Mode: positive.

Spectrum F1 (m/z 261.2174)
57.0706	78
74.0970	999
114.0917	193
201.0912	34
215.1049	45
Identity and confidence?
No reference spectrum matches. Ranked ion formulas (unconfirmed): C13H29N2O3+, score 0.35. Low-mass fragments fit 114.0917 C6H12NO+, 74.0970 C4H12N+. Retention time: 2.6 min.

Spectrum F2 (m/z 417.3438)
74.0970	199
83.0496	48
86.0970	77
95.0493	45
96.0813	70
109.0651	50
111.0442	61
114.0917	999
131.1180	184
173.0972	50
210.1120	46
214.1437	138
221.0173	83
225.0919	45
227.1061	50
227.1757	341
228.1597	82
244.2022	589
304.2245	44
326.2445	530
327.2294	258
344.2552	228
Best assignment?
Ion formula probably C21H45N4O4+. This ion alone may not settle the call. (p = 0.88). Retention time: 2.7 min.
Assigned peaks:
- m/z 344.2552 C17H34N3O4+
- m/z 304.2245 C14H30N3O4+
- m/z 244.2022 C12H26N3O2+
- m/z 228.1597 C12H22NO3+
- m/z 227.1757 C12H23N2O2+
- m/z 214.1437 C11H20NO3+
- m/z 173.0972 C12H13O+
- m/z 131.1180 C6H15N2O+
- m/z 114.0917 C6H12NO+
- m/z 111.0442 C6H7O2+
- m/z 109.0651 C7H9O+
- m/z 96.0813 C6H10N+
- m/z 95.0493 C6H7O+
- m/z 86.0970 C5H12N+
- m/z 83.0496 C5H7O+
- m/z 74.0970 C4H12N+

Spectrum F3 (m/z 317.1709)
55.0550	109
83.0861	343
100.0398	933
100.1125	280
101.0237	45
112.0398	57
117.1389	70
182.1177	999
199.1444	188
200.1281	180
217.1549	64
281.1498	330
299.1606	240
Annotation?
[M+H]+ of C14H24N2O6, probably O=C(O)CCC(=O)NCCCCCCNC(=O)CCC(=O)O. Class: Carboxylic acids and derivatives. (p = 0.71). Retention time: 2.7 min.
Ranked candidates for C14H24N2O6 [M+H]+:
- O=C(O)CCC(=O)NCCCCCCNC(=O)CCC(=O)O, p=0.71
- other, p=0.29
Assigned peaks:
- m/z 299.1606 C14H23N2O5+
- m/z 281.1498 C14H21N2O4+
- m/z 217.1549 C10H21N2O3+ (*NCCCCCCNC(=O)CCC(=O)O)
- m/z 200.1281 C10H18NO3+ (*CCCCCCNC(=O)CCC(=O)O)
- m/z 199.1444 C10H19N2O2+
- m/z 182.1177 C10H16NO2+
- m/z 117.1389 C6H17N2+
- m/z 112.0398 C5H6NO2+
- m/z 101.0237 C4H5O3+ (*C(=O)CCC(=O)O)
- m/z 100.1125 C6H14N+
- m/z 100.0398 C4H6NO2+
- m/z 83.0861 C6H11+
- m/z 55.0550 C4H7+

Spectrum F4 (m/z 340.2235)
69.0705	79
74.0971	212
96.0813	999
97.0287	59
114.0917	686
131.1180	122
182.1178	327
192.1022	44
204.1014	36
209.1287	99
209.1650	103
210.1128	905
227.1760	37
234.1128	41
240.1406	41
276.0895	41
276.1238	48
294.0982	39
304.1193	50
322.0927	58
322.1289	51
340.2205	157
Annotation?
[M+H]+ of C17H29N3O4; a weak lead is 6-[6-[[(Z)-4-oxopent-2-enoyl]amino]hexanoylamino]hexanamide, CC(=O)C=CC(=O)NCCCCCC(=O)NCCCCCC(N)=O or something close to it. (p = 0.52). Retention time: 2.7 min.
Ranked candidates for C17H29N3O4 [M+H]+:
- 6-[6-[[(Z)-4-oxopent-2-enoyl]amino]hexanoylamino]hexanamide, CC(=O)C=CC(=O)NCCCCCC(=O)NCCCCCC(N)=O, p=0.41
- other, p=0.59
Assigned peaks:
- m/z 340.2205 C17H30N3O4+ precursor
- m/z 210.1128 C11H16NO3+
- m/z 209.1650 C12H21N2O+
- m/z 209.1287 C11H17N2O2+
- m/z 192.1022 C11H14NO2+
- m/z 182.1178 C10H16NO2+
- m/z 131.1180 C6H15N2O+
- m/z 114.0917 C6H12NO+
- m/z 97.0287 C5H5O2+
- m/z 96.0813 C6H10N+
- m/z 74.0971 C4H12N+
- m/z 69.0705 C5H9+

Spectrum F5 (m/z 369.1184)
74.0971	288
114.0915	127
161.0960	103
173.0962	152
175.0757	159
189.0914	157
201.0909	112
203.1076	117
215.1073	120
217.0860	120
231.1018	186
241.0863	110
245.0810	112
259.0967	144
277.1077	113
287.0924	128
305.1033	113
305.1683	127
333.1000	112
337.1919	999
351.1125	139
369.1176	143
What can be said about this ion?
Ion formula probably C17H21O9+. (p = 0.84). Retention time: 2.7 min.
Assigned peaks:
- m/z 369.1176 C17H21O9+ precursor
- m/z 305.1033 C16H17O6+
- m/z 287.0924 C16H15O5+
- m/z 277.1077 C15H17O5+
- m/z 259.0967 C15H15O4+
- m/z 245.0810 C14H13O4+
- m/z 241.0863 C15H13O3+
- m/z 231.1018 C14H15O3+
- m/z 217.0860 C13H13O3+
- m/z 215.1073 C14H15O2+
- m/z 203.1076 C13H15O2+
- m/z 201.0909 C13H13O2+
- m/z 189.0914 C12H13O2+
- m/z 175.0757 C11H11O2+
- m/z 173.0962 C12H13O+
- m/z 161.0960 C11H13O+

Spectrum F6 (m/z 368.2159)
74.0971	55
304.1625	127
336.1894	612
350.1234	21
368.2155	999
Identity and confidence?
Ion formula probably C16H31N3NaO5+. This ion alone may not settle the call. (p = 0.65). Retention time: 2.7 min.
Assigned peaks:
- m/z 368.2155 C16H31N3NaO5+ precursor
- m/z 336.1894 C15H27N3NaO4+
- m/z 74.0971 C4H12N+

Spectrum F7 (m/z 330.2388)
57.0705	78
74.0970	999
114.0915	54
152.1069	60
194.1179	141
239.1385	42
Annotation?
Composition C16H32N3O4+; not identified further. A better scan would help confirm this. (p = 0.90). Retention time: 2.7 min.
Assigned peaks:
- m/z 152.1069 C9H14NO+
- m/z 114.0915 C6H12NO+
- m/z 74.0970 C4H12N+
- m/z 57.0705 C4H9+

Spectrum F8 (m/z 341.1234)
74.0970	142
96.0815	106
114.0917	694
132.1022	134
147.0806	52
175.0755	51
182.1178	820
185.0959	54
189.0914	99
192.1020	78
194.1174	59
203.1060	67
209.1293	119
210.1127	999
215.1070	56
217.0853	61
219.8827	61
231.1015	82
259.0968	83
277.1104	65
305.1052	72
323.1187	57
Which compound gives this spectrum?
Ion formula probably C16H21O8+. A better scan would help confirm this. Some main peaks are unassigned, so the spectrum may be mixed. Retention time: 2.7 min.

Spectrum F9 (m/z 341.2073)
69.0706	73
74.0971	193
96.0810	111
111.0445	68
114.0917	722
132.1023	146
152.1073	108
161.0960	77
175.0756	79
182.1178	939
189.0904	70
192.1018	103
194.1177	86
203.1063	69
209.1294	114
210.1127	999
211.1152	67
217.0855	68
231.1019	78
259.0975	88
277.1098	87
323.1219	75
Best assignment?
Likely formula C17H28N2O5 ([M+H]+, ion C17H29N2O5+). (p = 0.87). Retention time: 2.7 min.
Assigned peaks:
- m/z 231.1019 C14H15O3+
- m/z 210.1127 C11H16NO3+
- m/z 209.1294 C11H17N2O2+
- m/z 194.1177 C11H16NO2+
- m/z 192.1018 C11H14NO2+
- m/z 182.1178 C10H16NO2+
- m/z 175.0756 C11H11O2+
- m/z 161.0960 C11H13O+
- m/z 152.1073 C9H14NO+
- m/z 132.1023 C6H14NO2+
- m/z 114.0917 C6H12NO+
- m/z 111.0445 C6H7O2+
- m/z 96.0810 C6H10N+
- m/z 74.0971 C4H12N+
- m/z 69.0706 C5H9+

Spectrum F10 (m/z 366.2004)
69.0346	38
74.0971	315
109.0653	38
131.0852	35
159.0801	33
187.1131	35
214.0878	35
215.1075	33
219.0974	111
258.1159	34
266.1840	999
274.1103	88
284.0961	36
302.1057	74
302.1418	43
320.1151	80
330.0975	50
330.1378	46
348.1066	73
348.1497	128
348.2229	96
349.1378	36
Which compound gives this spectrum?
Likely formula C16H29N3O5 ([M+Na]+, ion C16H29N3NaO5+). (p = 0.76). Retention time: 2.7 min.
Assigned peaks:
- m/z 266.1840 C12H25N3NaO2+
- m/z 219.0974 C8H15N2O5+
- m/z 74.0971 C4H12N+

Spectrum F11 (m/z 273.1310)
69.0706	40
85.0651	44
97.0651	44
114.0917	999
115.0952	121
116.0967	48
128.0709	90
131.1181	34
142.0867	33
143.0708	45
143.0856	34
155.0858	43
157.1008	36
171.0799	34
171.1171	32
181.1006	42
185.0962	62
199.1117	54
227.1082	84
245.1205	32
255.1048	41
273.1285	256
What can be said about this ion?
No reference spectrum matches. No confident formula. Low-mass fragments fit 128.0709 C6H10NO2+, 114.0917 C6H12NO+. Retention time: 2.7 min.

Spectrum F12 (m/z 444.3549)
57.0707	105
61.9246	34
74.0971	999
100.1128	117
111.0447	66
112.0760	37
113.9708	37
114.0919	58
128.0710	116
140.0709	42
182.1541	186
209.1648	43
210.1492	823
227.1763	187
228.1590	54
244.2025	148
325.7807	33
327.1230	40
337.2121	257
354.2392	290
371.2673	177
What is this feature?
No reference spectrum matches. No confident formula. Low-mass fragments fit 128.0710 C6H10NO2+, 114.0919 C6H12NO+, 111.0447 C6H7O2+, 100.1128 C6H14N+, 74.0971 C4H12N+. Retention time: 2.8 min.

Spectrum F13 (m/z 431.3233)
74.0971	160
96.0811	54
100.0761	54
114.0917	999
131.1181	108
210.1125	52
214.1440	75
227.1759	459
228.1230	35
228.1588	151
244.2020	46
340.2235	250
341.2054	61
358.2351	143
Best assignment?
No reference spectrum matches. Ranked ion formulas (unconfirmed): C21H43N4O5+, score 0.22. Low-mass fragments fit 131.1181 C6H15N2O+, 114.0917 C6H12NO+, 100.0761 C5H10NO+, 96.0811 C6H10N+, 74.0971 C4H12N+. Retention time: 2.8 min.

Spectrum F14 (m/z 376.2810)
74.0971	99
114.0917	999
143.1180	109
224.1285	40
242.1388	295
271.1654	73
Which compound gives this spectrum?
Ion formula probably C18H38N3O5+. This ion alone may not settle the call. (p = 0.62). Retention time: 2.8 min.
Assigned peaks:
- m/z 143.1180 C7H15N2O+
- m/z 114.0917 C6H12NO+
- m/z 74.0971 C4H12N+

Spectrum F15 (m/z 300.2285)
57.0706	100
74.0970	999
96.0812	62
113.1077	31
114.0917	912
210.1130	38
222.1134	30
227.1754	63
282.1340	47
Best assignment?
Likely formula C15H29N3O3 ([M+H]+, ion C15H30N3O3+). (p = 0.82). Retention time: 2.8 min.
Assigned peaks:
- m/z 227.1754 C12H23N2O2+
- m/z 114.0917 C6H12NO+
- m/z 96.0812 C6H10N+
- m/z 74.0970 C4H12N+
- m/z 57.0706 C4H9+

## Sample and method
Source given for the study: environmental samples
MS platform: Q Exactive HF
Preparation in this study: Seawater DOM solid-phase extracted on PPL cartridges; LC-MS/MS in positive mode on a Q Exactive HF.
Run details: setting: incubation experiment E2; material: seawater dissolved organic matter; extract: PPL solid-phase extraction; method: LC-MS/MS positive mode, Q Exactive HF
Project: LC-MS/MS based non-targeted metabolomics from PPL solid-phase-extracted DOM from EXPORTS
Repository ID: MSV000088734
